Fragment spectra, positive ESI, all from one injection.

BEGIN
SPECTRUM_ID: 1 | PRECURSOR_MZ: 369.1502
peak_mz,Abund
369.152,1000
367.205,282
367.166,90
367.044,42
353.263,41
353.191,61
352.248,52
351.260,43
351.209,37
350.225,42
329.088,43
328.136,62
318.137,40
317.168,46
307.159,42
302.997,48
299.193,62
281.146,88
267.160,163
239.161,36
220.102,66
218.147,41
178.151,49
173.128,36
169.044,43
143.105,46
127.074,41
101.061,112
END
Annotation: Best ion formula, uncertain: C16H26NaO8+. This ion alone may not settle the call. RT = 227 s

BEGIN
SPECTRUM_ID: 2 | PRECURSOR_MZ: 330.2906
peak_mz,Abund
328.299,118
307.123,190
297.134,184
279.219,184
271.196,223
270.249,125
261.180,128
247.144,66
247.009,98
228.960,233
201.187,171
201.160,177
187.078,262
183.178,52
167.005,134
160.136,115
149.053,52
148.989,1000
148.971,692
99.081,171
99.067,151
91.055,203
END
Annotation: By mass alone: 99.081 C6H11O+, 91.055 C7H7+. Commonly read as 91.055 (benzyl or tropylium), though other structures fit. Formula: undetermined. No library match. RT = 313 s

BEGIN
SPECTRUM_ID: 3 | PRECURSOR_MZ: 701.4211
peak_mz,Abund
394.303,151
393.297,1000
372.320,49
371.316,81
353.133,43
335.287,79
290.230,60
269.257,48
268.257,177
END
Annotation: Candidate ion formulas, none certain: C42H55F2N4O3+ (score 0.26, explains 94%). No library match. RT = 315 s

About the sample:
Source: Homo sapiens
MS platform: maXis
Preparation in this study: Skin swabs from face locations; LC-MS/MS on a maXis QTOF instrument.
Time: end of washout, week 4
Treatment: no cleanser (washout, water only)
Material: facial skin swab
Data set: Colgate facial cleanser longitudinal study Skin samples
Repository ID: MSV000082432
